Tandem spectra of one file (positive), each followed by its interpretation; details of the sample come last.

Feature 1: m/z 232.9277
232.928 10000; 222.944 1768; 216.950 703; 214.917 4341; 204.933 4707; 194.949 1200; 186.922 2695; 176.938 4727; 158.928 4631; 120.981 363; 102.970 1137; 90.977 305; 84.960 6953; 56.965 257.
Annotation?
Reads as inorganic or metal-containing ion. Retention 0.2 min.

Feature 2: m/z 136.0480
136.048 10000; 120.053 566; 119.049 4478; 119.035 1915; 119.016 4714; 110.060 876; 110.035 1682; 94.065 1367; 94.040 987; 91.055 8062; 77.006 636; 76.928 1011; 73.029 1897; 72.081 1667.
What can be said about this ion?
The ion is C4H7N3NaO+. Another ion of the same compound would help confirm this. Some main peaks are unassigned, so the spectrum may be mixed. Retention 0.2 min.

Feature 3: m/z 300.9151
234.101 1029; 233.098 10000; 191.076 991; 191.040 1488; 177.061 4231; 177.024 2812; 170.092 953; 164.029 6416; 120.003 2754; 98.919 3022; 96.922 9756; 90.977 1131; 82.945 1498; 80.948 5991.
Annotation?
Reads as inorganic or metal-containing ion. This scan alone may not settle the call. Retention 0.2 min.

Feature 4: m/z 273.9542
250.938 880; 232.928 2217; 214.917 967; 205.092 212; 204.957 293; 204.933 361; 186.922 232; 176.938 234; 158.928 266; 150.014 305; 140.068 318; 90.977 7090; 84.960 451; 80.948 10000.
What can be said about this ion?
Reads as inorganic or metal-containing ion. Retention 0.2 min.

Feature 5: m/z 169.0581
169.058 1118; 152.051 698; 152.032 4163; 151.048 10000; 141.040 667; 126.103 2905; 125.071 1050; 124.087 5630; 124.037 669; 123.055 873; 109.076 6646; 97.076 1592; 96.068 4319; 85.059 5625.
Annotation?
[M+Na]+ of C5H10N2O3: Glutamine, NC(=O)CCC(N)C(=O)O. Retention 0.3 min.

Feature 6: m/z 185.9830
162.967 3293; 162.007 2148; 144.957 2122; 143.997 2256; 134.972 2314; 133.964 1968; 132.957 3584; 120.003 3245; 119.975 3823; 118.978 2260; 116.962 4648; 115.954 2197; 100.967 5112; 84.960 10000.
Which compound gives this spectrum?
Reads as inorganic or metal-containing ion. Retention 0.2 min.

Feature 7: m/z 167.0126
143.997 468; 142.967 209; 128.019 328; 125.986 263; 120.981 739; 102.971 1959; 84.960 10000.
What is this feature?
Reads as inorganic or metal-containing ion. Retention 0.2 min.

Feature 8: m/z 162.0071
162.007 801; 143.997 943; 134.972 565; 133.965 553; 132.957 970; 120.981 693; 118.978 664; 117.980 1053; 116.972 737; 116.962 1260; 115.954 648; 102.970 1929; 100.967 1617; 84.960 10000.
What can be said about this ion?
Reads as inorganic or metal-containing ion. Retention 0.2 min.

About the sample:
Organism: Homo sapiens
Instrument: Q Exactive
Material: blood plasma
Title: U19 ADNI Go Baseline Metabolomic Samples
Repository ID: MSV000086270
